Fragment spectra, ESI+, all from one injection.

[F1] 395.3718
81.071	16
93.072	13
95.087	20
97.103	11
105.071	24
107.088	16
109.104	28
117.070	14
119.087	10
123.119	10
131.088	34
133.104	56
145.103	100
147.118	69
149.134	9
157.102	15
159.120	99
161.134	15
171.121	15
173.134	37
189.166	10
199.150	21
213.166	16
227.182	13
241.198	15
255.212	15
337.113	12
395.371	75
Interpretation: Best ion formula, uncertain: C29H47+. Likely class: Steroids and steroid derivatives. This scan alone may not settle the call. Estimated probability 0.85. It comes off at 555 s.
Fragment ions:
- 395.371: C29H47+ (precursor)
- 255.212: C19H27+
- 241.198: C18H25+
- 227.182: C17H23+
- 213.166: C16H21+
- 199.150: C15H19+
- 189.166: C14H21+
- 173.134: C13H17+
- 161.134: C12H17+
- 157.102: C12H13+
- 149.134: C11H17+
- 147.118: C11H15+
- 145.103: C11H13+
- 119.087: C9H11+
- 117.070: C9H9+
- 105.071: C8H9+
- 97.103: C7H13+
- 95.087: C7H11+
- 93.072: C7H9+
- 81.071: C6H9+
Candidates, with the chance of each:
- Ikshusterol, CCC(CCC(C)C1CCC2C3C(O)C=C4CC(O)CCC4(C)C3CCC12C)C(C)C as [M+H-2H2O]+, p=0.15
- Stigmast-4-ene-3,6-diol, CCC(CCC(C)C1CCC2C3CC(O)C4=CC(O)CCC4(C)C3CCC12C)C(C)C as [M+H-2H2O]+, p=0.04
- CCC(CCC(C)C1CCC2C3C=CC4=CC=CCC4(C)C3CCC12C)C(C)C as [M+H]+, p=0.03
- something else, p=0.78

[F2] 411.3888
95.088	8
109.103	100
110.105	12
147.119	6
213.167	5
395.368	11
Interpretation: C26H51O3+; most likely C26H50O3 as [M+H]+. No structure assigned. This scan alone may not settle the call. Estimated probability 0.84. It comes off at 556 s.
Fragment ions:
- 147.119: C11H15+
- 109.103: C8H13+

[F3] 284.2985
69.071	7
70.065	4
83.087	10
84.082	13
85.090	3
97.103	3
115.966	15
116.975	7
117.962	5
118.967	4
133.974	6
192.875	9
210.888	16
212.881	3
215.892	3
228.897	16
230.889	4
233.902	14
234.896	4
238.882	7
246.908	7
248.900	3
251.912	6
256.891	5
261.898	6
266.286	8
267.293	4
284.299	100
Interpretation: Reads as inorganic or metal-containing ion. Estimated probability 0.80. It comes off at 560 s.

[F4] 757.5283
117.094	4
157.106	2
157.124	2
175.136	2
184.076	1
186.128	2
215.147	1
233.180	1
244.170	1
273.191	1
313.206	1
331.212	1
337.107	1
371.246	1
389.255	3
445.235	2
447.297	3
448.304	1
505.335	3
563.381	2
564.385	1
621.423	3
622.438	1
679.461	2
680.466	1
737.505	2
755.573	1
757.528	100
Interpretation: Best ion formula, uncertain: C42H75N2NaO6P+. This ion alone may not settle the call. Estimated probability 0.87. It comes off at 563 s.
Fragment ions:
- 757.528: C42H75N2NaO6P+ (precursor)
- 184.076: C12H10NO+
- 157.124: C9H17O2+

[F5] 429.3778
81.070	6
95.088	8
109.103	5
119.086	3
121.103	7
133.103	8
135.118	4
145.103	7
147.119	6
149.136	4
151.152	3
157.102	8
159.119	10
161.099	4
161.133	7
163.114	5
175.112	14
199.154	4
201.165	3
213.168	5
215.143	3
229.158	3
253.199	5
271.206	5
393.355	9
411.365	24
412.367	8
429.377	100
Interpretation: Tentatively CCC(CCC(C)C1CCC2C3C(=O)C=C4CC(O)CCC4(C)C3CCC12C)C(C)C or a related isomer (C29H48O2, [M+H]+). Likely class: Steroids and steroid derivatives. Estimated probability 0.51. It comes off at 565 s.
Fragment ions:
- 429.377: C29H49O2+ (precursor)
- 411.365: C29H47O+ (H2O lost)
- 393.355: C29H45+ (2 H2O lost)
- 271.206: C19H27O+
- 229.158: C16H21O+
- 215.143: C15H19O+
- 201.165: C15H21+
- 175.112: C12H15O+
- 163.114: C11H15O+
- 161.133: C12H17+
- 157.102: C12H13+
- 147.119: C11H15+
- 145.103: C11H13+
- 135.118: C10H15+
- 133.103: C10H13+
- 121.103: C9H13+
- 119.086: C9H11+
- 81.070: C6H9+
Candidates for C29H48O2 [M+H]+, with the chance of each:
- CCC(CCC(C)C1CCC2C3C(=O)C=C4CC(O)CCC4(C)C3CCC12C)C(C)C, p=0.35
- CCC(CCC(C)C1CCC2C3C(C=O)=C4CC(O)CCC4(C)C3CCC12C)C(C)C, p=0.07
- Stigmastane-3,6-dione, CCC(CCC(C)C1CCC2C3CC(=O)C4CC(=O)CCC4(C)C3CCC12C)C(C)C, p=0.05
- something else, p=0.53

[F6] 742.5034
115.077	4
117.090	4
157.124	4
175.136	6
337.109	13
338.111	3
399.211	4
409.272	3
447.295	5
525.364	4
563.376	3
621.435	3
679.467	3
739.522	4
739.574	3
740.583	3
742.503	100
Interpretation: By mass alone: 115.077 C6H11O2+. Candidate ion formulas, none certain: C40H73NO9P+ (83% of fragment height). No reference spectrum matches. It comes off at 574 s.

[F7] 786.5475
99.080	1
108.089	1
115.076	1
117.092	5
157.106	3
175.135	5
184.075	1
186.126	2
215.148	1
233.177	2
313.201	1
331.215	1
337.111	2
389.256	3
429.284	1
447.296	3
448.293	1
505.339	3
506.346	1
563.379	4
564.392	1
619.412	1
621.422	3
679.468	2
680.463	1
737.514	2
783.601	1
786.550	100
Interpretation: A weak lead: PC O-36:6, C44H78NO7P, [M+Na]+. This ion alone may not settle the call. Estimated probability 0.69. It comes off at 575 s.
Fragment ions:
- 786.550: C44H78NNaO7P+ (precursor)
- 117.092: C6H13O2+
- 115.076: C6H11O2+
- 99.080: C6H11O+

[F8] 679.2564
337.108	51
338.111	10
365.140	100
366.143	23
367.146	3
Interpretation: Candidate ion formulas, none certain: C40H39O10+ (96% of fragment height). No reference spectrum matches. It comes off at 577 s.

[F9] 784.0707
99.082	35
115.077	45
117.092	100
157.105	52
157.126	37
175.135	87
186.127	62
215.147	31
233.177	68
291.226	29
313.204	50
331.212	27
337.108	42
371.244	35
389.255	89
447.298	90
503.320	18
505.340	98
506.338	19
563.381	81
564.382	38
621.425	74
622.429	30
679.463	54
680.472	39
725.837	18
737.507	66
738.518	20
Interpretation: By mass alone: 115.077 C6H11O2+, 99.082 C6H11O+. No confident formula. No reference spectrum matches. It comes off at 577 s.

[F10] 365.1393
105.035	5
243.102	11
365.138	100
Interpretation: Best ion formula, uncertain: C20H22NaO5+. This scan alone may not settle the call. Estimated probability 0.87. It comes off at 604 s.
Fragment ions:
- 365.138: C20H22NaO5+ (precursor)
- 105.035: C7H5O+

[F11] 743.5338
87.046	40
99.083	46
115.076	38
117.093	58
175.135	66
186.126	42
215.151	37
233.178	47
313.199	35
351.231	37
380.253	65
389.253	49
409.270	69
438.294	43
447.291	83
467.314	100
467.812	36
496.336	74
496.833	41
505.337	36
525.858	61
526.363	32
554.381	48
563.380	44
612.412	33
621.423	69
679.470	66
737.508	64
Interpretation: By mass alone: 117.093 C6H13O2+, 99.083 C6H11O+, 87.046 C4H7O2+. No confident formula. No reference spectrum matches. It comes off at 606 s.

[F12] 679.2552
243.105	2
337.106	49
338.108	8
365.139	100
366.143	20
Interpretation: Candidate ion formulas, none certain: C33H43O15+ (100% of fragment height); C40H39O10+ (100% of fragment height); C31H44NaO15+ (100% of fragment height). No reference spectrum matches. It comes off at 609 s.

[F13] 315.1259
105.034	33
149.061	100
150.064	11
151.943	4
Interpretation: Likely Diethylene glycol dibenzoate, O=C(OCCOCCOC(=O)c1ccccc1)c1ccccc1 or a close isomer (C18H18O5, [M+H]+). Estimated probability 0.89. It comes off at 618 s.
Fragment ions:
- 149.061: C9H9O2+
- 105.034: C7H5O+
Candidates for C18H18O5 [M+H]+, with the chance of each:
- Diethylene glycol dibenzoate, O=C(OCCOCCOC(=O)c1ccccc1)c1ccccc1, p=0.45
- something else, p=0.55

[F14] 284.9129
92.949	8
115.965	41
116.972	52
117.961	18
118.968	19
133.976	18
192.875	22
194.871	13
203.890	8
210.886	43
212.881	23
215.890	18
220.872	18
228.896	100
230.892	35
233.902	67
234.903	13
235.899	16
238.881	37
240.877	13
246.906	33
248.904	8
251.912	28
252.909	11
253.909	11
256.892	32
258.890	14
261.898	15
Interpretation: Reads as inorganic or metal-containing ion. Estimated probability 0.80. It comes off at 624 s.

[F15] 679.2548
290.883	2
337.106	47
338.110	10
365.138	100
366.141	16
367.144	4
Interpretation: Candidate ion formulas, none certain: C40H39O10+ (91% of fragment height). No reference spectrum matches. It comes off at 642 s.

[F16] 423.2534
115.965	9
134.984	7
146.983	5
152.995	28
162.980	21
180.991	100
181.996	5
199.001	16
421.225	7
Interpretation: Tentatively dibutyl 2-dibutoxyphosphorylbutanedioate, CCCCOC(=O)CC(C(=O)OCCCC)P(=O)(OCCCC)OCCCC (C20H39O7P, [M+H]+). This scan alone may not settle the call. Estimated probability 0.56. It comes off at 643 s.
Fragment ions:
- 180.991: C4H6O6P+
- 162.980: C4H4O5P+
- 152.995: C3H6O5P+
- 146.983: C4H4O4P+
- 134.984: C3H4O4P+
Candidates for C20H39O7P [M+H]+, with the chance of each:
- dibutyl 2-dibutoxyphosphorylbutanedioate, CCCCOC(=O)CC(C(=O)OCCCC)P(=O)(OCCCC)OCCCC, p=0.56
- something else, p=0.44

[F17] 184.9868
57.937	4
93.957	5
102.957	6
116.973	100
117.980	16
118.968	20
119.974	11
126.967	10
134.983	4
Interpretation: Reads as inorganic or metal-containing ion. Estimated probability 0.80. It comes off at 651 s.

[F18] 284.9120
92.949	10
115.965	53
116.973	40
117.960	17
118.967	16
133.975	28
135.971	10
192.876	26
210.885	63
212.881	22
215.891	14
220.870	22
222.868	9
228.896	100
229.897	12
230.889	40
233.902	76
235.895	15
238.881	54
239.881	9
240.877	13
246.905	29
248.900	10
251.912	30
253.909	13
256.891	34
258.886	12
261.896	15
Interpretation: Reads as inorganic or metal-containing ion. Estimated probability 0.80. It comes off at 656 s.

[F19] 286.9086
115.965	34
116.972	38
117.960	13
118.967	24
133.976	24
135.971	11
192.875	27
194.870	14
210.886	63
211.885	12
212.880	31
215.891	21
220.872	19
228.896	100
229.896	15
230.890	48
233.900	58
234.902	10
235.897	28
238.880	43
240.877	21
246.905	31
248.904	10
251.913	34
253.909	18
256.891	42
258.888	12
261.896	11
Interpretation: Reads as inorganic or metal-containing ion. Estimated probability 0.80. It comes off at 674 s.

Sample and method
Source: Homo sapiens
MS platform: maXis
Preparation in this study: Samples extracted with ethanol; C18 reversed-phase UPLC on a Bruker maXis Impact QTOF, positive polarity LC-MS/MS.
Sample: clinical group: healthy late preterm infant; material: oral cavity swab; method: C18 RP-UPLC maXis Impact positive mode
